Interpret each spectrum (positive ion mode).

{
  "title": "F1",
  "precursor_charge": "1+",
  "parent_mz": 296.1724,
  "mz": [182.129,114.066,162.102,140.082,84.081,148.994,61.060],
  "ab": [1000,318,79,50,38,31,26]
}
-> Ranked ion formulas (unconfirmed): C13H22N5O3+ (score 0.11, explains 87%). By mass alone: 162.102 C9H12N3+, 140.082 C6H10N3O+, 114.066 C4H8N3O+. Eluted at 136 s.

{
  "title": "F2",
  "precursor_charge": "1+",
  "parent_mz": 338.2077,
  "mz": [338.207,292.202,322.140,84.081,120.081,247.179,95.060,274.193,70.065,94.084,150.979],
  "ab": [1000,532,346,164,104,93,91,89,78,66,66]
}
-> Tentative composition C17H28N3O4+. A better scan would help confirm this. (p = 0.70). Eluted at 137 s.
Peak assignments: 338.207 = precursor; 292.202 = C16H26N3O2+ loss of CH2O2; 120.081 = C8H10N+; 95.060 = C5H7N2+; 84.081 = C5H10N+; 70.065 = C4H8N+

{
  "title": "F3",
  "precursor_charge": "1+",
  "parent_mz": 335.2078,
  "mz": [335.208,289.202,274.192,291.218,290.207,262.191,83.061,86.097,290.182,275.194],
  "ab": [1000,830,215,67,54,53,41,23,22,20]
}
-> Ranked ion formulas (unconfirmed): C17H27N4O3+ (score 0.90, explains 73%). The first would be C17H26N4O3 as [M+H]+. Assuming C17H27N4O3+: assigned ions: 291.218 C16H27N4O+, 289.202 C16H25N4O+, 274.192 C16H24N3O+, 262.191 C15H24N3O+, 83.061 C4H7N2+. Precursor loses CH2O2 to 289.202. Eluted at 138 s.

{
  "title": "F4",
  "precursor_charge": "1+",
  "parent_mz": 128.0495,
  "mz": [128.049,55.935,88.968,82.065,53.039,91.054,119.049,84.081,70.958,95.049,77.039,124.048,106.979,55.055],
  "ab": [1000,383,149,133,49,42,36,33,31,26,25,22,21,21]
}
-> The ion is C9H6N+. Another ion of the same compound would help confirm this. Eluted at 138 s.

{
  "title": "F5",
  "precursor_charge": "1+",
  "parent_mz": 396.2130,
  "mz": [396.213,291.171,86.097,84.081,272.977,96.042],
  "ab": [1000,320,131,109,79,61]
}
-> C19H30N3O6+; most likely C19H29N3O6 as [M+H]+. No structure assigned. Likely class: Polypeptides. A better scan would help confirm this. (p = 0.84). Eluted at 138 s.
Peak assignments: 396.213 = precursor; 291.171 = C16H23N2O3+; 86.097 = C5H12N+; 84.081 = C5H10N+
Candidates for C19H29N3O6 [M+H]+, with the chance of each: Thr-Leu-Tyr, CC(C)CC(NC(=O)C(N)C(C)O)C(=O)NC(Cc1ccc(O)cc1)C(=O)O: 0.22; Thr-Ile-Tyr, CCC(C)C(NC(=O)C(N)C(C)O)C(=O)NC(Cc1ccc(O)cc1)C(=O)O: 0.09; other: 0.69

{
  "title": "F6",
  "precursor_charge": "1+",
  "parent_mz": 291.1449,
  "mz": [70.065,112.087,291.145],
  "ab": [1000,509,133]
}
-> Tentative composition C14H19N4O3+. A better scan would help confirm this. (p = 0.70). Eluted at 141 s.
Peak assignments: 291.145 = precursor; 112.087 = C5H10N3+; 70.065 = C4H8N+

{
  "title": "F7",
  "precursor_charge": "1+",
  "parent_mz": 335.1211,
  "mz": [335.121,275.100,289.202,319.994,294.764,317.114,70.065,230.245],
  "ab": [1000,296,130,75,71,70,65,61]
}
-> Tentative composition C14H20N2NaO6+. Another ion of the same compound would help confirm this. Eluted at 141 s.

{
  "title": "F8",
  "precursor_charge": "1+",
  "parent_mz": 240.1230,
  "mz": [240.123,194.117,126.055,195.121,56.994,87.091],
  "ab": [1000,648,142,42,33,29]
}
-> C12H18NO4+; most likely C12H17NO4 as [M+H]+. No structure assigned. Likely class: Carboxylic acids and derivatives. (p = 0.73). Eluted at 141 s.
Peak assignments: 240.123 = precursor; 194.117 = C11H16NO2+ loss of CH2O2; 126.055 = C6H8NO2+
Candidates for C12H17NO4 [M+H]+, with the chance of each: CCC(C(=O)O)N1C(=O)C2CCCCC2C1=O: 0.11; other: 0.89

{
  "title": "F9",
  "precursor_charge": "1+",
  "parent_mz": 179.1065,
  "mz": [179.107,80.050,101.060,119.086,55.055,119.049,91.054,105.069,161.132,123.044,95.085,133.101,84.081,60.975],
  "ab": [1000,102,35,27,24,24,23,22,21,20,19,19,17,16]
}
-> Precursor loses CH2O2 to 133.101, C4H8 to 123.044, C2H4O2 to 119.086, C6H6 to 101.060. By mass alone: 133.101 C10H13+, 123.044 C7H7O2+, 119.086 C9H11+, 105.069 C8H9+, 101.060 C5H9O2+, 95.085 C7H11+, 91.054 C7H7+, 84.081 C5H10N+, 55.055 C4H7+. Possible markers: 91.054 (benzyl or tropylium), 84.081 (lysine or pipecolate immonium). Eluted at 142 s.

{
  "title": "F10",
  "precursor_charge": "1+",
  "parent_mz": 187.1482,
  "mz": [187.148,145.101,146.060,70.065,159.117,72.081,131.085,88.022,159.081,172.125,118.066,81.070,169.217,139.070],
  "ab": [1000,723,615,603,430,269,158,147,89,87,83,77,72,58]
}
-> Precursor loses C2H4 to 159.117, C3H6 to 145.101, C4H8 to 131.085. By mass alone: 159.117 C12H15+, 145.101 C11H13+, 131.085 C10H11+, 81.070 C6H9+. Eluted at 142 s.

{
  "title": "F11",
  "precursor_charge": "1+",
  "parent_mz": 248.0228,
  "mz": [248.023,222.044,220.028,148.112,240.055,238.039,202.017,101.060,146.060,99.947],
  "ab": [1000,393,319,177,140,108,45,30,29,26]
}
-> Likely calcium adduct ion: CaC10H10NO4+. (p = 0.82). Eluted at 143 s.

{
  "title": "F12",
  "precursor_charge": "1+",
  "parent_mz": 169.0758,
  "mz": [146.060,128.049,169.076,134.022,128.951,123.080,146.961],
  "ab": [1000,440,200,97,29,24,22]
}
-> Likely calcium adduct ion: CaC5H13N4+. (p = 0.74). Eluted at 144 s.

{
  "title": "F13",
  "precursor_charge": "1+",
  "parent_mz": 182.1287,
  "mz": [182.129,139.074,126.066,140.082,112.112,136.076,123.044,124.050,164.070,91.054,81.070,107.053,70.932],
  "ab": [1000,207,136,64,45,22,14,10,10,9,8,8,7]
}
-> C9H16N3O+; most likely C9H15N3O as [M+H]+. No structure assigned. (p = 0.88). Eluted at 144 s.
Peak assignments: 182.129 = precursor; 140.082 = C6H10N3O+ loss of C3H6; 139.074 = C6H9N3O+•; 136.076 = C8H10NO+ loss of CH6N2; 126.066 = C5H8N3O+ loss of C4H8; 124.050 = C5H6N3O+ loss of C4H10; 112.112 = C7H14N+ loss of C2H2N2O; 91.054 = C7H7+ loss of C2H9N3O; 81.070 = C6H9+

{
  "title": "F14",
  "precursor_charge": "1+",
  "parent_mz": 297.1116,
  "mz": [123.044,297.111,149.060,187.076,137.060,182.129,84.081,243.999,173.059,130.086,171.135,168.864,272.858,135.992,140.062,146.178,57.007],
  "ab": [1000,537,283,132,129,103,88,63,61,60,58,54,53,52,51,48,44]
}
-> The ion is C18H17O4+. A better scan would help confirm this. (p = 0.97). Eluted at 145 s.
Peak assignments: 297.111 = precursor; 187.076 = C12H11O2+; 173.059 = C11H9O2+; 149.060 = C9H9O2+; 137.060 = C8H9O2+; 123.044 = C7H7O2+

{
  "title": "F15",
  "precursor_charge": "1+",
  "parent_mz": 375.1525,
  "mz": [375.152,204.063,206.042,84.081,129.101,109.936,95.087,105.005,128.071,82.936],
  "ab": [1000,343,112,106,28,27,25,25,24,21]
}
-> Tentative composition C17H24N2NaO6+. A better scan would help confirm this. (p = 0.74). Eluted at 146 s.
Peak assignments: 375.152 = precursor; 206.042 = C8H9NNaO4+; 204.063 = C9H11NNaO3+; 129.101 = C6H13N2O+; 128.071 = C6H10NO2+; 105.005 = C3H2N2NaO+; 95.087 = C7H11+; 84.081 = C5H10N+

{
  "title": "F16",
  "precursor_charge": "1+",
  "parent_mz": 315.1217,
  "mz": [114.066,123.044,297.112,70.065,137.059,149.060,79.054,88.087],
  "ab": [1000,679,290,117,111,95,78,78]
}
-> Ranked ion formulas (unconfirmed): C13H20ClN4O3+ (score 0.20, explains 100%). Precursor loses H2O to 297.112. By mass alone: 123.044 C7H7O2+, 114.066 C4H8N3O+, 88.087 C3H10N3+, 79.054 C6H7+, 70.065 C4H8N+. Eluted at 147 s.

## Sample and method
Source: Mus musculus
Acquired on: Q Exactive
Study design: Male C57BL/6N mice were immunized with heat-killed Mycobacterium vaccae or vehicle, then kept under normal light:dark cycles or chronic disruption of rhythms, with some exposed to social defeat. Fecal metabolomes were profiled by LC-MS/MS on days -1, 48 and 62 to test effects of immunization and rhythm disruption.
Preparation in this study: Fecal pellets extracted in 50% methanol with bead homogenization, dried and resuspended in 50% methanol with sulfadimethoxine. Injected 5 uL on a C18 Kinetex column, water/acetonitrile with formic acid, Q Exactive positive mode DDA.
Social defeat: SD
Time: day 62
Material: feces
Method: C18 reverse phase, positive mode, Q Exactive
Strain: C57BL/6N
Treatment: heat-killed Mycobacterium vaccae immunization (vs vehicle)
Setting: chronic disruption of rhythms
Latitude and longitude as deposited: 40.10 N, 107.25 W
Dataset: ONR Primary - Stool
